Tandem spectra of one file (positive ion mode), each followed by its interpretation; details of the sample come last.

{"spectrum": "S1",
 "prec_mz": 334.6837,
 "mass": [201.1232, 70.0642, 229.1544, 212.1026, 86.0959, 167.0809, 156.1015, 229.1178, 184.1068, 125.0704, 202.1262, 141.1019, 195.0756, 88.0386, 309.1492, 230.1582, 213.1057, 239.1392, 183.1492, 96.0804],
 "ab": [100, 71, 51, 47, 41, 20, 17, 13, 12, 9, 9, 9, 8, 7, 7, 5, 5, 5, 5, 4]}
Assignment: Fragments with one fitting formula: 125.0704 C6H9N2O+, 88.0386 C3H6NO2+, 86.0959 C5H12N+, 70.0642 C4H8N+. Often a marker: 86.0959 (leucine or isoleucine immonium), 70.0642 (proline immonium); isomers are possible. Formula: undetermined. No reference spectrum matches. Observed at 5.0 min.

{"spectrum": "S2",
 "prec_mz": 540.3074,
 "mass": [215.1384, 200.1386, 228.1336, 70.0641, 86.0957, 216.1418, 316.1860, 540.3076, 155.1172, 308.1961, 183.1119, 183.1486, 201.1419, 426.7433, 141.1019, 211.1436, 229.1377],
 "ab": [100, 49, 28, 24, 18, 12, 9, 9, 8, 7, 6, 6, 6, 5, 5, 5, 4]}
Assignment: Fragments with one fitting formula: 155.1172 C8H15N2O+, 86.0957 C5H12N+. Often a marker: 86.0957 (leucine or isoleucine immonium); isomers are possible. Formula: undetermined. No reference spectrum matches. Observed at 5.3 min.

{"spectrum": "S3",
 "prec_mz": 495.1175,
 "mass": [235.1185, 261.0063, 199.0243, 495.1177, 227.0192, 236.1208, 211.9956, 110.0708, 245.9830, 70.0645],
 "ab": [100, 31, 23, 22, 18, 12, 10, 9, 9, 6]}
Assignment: Fragments with one fitting formula: 110.0708 C5H8N3+, 70.0645 C4H8N+. Formula: undetermined. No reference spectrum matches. Observed at 5.3 min.

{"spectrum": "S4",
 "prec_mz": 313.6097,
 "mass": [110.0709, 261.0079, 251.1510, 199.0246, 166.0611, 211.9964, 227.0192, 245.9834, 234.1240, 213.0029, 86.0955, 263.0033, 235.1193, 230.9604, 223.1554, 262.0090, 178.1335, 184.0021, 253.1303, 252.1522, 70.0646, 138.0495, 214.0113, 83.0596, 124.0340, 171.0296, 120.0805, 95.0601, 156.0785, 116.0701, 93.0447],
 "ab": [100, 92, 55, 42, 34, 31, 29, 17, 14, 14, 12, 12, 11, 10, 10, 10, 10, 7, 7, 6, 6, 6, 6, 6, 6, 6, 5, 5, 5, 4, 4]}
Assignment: Fragments with one fitting formula: 110.0709 C5H8N3+, 95.0601 C5H7N2+, 86.0955 C5H12N+, 83.0596 C4H7N2+, 70.0646 C4H8N+. Often a marker: 110.0709 (histidine immonium); isomers are possible. Formula: undetermined. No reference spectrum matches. Observed at 4.9 min.

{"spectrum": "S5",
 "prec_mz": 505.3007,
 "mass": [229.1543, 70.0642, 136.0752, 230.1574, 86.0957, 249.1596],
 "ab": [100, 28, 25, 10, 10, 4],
 "assignment": ["C11H21N2O3+", "C4H8N+", "C8H10NO+", "", "C5H12N+", "C14H21N2O2+"]}
Assignment: Tentatively CCC(C)C(NC(=O)C1CCCN1C(=O)C(NC(=O)C(N)Cc1ccc(O)cc1)C(C)CC)C(=O)O or a related isomer (C26H40N4O6, [M+H]+). Confidence 0.53. Observed at 5.1 min.

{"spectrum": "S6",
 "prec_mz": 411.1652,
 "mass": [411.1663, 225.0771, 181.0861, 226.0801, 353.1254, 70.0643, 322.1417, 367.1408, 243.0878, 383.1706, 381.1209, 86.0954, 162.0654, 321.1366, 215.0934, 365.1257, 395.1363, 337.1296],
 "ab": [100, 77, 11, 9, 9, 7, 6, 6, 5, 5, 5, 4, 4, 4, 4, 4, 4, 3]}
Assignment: Fragments with one fitting formula: 86.0954 C5H12N+, 70.0643 C4H8N+. Formula: undetermined. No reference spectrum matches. Observed at 4.9 min.

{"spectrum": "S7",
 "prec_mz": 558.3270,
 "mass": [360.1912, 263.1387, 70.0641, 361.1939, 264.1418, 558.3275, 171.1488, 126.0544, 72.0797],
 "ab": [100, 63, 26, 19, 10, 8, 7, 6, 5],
 "assignment": ["C19H26N3O4+", "C14H19N2O3+", "C4H8N+", "", "", "C29H44N5O6+ (precursor)", "C9H19N2O+", "C6H8NO2+", "C4H10N+"]}
Assignment: Likely CC(C)C(N)C(=O)NC(C(=O)N1CCCC1C(=O)N1CCCC1C(=O)NC(Cc1ccccc1)C(=O)O)C(C)C or a close isomer (C29H43N5O6, [M+H]+). Likely class: Polypeptides. Confidence 0.79. Observed at 5.3 min.
Possible structures for C29H43N5O6 [M+H]+ (probability): CC(C)C(N)C(=O)NC(C(=O)N1CCCC1C(=O)N1CCCC1C(=O)NC(Cc1ccccc1)C(=O)O)C(C)C: 0.79; something else: 0.21

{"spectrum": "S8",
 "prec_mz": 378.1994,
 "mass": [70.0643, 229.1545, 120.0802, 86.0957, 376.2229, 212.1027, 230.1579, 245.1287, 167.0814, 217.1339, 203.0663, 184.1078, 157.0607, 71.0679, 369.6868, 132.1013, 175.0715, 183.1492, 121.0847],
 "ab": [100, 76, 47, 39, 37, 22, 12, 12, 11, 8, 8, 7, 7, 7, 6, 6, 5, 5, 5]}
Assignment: Fragments with one fitting formula: 157.0607 C6H9N2O3+, 132.1013 C6H14NO2+, 120.0802 C8H10N+, 86.0957 C5H12N+, 70.0643 C4H8N+. Often a marker: 120.0802 (phenylalanine immonium), 86.0957 (leucine or isoleucine immonium), 70.0643 (proline immonium); isomers are possible. Formula: undetermined. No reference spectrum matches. Observed at 5.0 min.

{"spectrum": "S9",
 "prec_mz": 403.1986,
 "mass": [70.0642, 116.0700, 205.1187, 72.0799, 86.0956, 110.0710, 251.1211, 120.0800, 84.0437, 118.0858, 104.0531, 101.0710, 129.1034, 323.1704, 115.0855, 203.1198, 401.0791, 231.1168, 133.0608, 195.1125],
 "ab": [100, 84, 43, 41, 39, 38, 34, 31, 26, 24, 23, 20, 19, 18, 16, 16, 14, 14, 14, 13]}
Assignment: Fragments with one fitting formula: 120.0800 C8H10N+, 118.0858 C5H12NO2+, 116.0700 C5H10NO2+, 115.0855 C5H11N2O+, 110.0710 C5H8N3+, 101.0710 C4H9N2O+, 86.0956 C5H12N+, 84.0437 C4H6NO+, 72.0799 C4H10N+, 70.0642 C4H8N+. Often a marker: 120.0800 (phenylalanine immonium), 110.0710 (histidine immonium), 86.0956 (leucine or isoleucine immonium); isomers are possible. Formula: undetermined. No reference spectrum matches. Observed at 5.2 min.

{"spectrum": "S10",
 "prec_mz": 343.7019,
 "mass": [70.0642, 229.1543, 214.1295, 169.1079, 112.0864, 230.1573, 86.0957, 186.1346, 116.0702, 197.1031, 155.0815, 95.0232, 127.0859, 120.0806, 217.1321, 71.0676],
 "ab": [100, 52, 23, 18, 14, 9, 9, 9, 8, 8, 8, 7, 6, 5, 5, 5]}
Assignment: Fragments with one fitting formula: 127.0859 C6H11N2O+, 116.0702 C5H10NO2+, 112.0864 C5H10N3+, 95.0232 C4H3N2O+, 86.0957 C5H12N+, 70.0642 C4H8N+. Often a marker: 70.0642 (proline immonium); isomers are possible. Formula: undetermined. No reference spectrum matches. Observed at 5.0 min.

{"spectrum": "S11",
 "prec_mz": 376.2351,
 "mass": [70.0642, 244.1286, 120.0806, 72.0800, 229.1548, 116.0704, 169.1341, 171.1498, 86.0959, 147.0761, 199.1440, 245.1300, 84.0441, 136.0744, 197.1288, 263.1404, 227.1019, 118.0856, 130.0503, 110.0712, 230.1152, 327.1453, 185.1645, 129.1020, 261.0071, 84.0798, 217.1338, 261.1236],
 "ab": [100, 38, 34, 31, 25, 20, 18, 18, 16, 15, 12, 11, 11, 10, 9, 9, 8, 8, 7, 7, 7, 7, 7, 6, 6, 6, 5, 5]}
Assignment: Fragments with one fitting formula: 147.0761 C5H11N2O3+, 129.1020 C6H13N2O+, 120.0806 C8H10N+, 118.0856 C5H12NO2+, 116.0704 C5H10NO2+, 86.0959 C5H12N+, 84.0798 C5H10N+, 84.0441 C4H6NO+, 72.0800 C4H10N+, 70.0642 C4H8N+. Often a marker: 120.0806 (phenylalanine immonium), 86.0959 (leucine or isoleucine immonium), 70.0642 (proline immonium); isomers are possible. Formula: undetermined. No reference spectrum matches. Observed at 5.2 min.

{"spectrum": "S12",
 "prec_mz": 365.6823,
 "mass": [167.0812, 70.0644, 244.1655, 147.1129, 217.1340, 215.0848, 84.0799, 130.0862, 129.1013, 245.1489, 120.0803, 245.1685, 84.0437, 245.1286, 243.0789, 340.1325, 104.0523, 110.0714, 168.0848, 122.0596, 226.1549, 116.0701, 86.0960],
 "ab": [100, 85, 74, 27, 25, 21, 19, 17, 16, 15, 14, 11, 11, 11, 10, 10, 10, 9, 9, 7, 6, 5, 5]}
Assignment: Fragments with one fitting formula: 130.0862 C6H12NO2+, 122.0596 C7H8NO+, 120.0803 C8H10N+, 84.0799 C5H10N+, 84.0437 C4H6NO+, 70.0644 C4H8N+. Often a marker: 84.0799 (lysine or pipecolate immonium), 70.0644 (proline immonium); isomers are possible. Formula: undetermined. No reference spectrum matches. Observed at 5.2 min.

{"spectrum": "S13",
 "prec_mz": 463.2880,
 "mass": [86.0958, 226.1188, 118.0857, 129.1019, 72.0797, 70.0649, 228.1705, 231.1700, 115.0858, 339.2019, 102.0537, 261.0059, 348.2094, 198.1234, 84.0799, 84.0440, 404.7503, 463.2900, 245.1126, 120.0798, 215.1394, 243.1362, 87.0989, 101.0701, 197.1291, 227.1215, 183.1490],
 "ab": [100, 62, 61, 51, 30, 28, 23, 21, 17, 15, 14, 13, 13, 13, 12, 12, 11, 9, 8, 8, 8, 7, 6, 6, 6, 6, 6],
 "assignment": ["C5H12N+", "C13H17NNaO+", "C5H12NO2+", "C6H13N2O+", "C4H10N+", "C4H8N+", "", "C11H23N2O3+", "C5H11N2O+", "", "C4H8NO2+", "", "", "C9H16N3O2+", "C5H10N+", "C4H6NO+", "", "C22H40N4NaO5+ (precursor)", "C10H17N2O5+", "C8H10N+", "C13H20NaO+", "C16H19O2+", "", "C4H9N2O+", "", "", "C10H19N2O+"]}
Assignment: Ion formula probably C22H40N4NaO5+. Another ion of the same compound would help confirm this. Confidence 0.69. Observed at 5.4 min.

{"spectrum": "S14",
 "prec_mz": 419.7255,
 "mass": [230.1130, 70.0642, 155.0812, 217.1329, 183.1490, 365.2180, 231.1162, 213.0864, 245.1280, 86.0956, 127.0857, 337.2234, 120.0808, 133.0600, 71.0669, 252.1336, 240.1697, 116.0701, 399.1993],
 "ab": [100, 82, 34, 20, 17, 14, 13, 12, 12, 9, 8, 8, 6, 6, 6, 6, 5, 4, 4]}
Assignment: Fragments with one fitting formula: 155.0812 C7H11N2O2+, 120.0808 C8H10N+, 86.0956 C5H12N+, 70.0642 C4H8N+. Often a marker: 70.0642 (proline immonium); isomers are possible. Formula: undetermined. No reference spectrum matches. Observed at 5.2 min.

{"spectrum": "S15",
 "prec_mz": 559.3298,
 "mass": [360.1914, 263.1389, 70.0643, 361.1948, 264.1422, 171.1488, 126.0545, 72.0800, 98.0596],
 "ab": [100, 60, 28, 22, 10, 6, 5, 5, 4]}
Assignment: Likely CC(C)C(N)C(=O)NC(C(=O)N1CCCC1C(=O)N1CCCC1C(=O)NC(Cc1ccccc1)C(=O)O)C(C)C or a close isomer (C29H43N5O6, [M+H]+). Likely class: Polypeptides. What was isolated is the M+1 isotope of that ion. Confidence 0.73. Observed at 5.0 min.

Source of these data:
Sample origin: Burkholderia cenocepacia
Mass spectrometer: impact II
Strain: J2315
Method: positive mode, impact II
Genotype: wild type
Extract: C18 SPE
Medium: M9 minimal medium
Project: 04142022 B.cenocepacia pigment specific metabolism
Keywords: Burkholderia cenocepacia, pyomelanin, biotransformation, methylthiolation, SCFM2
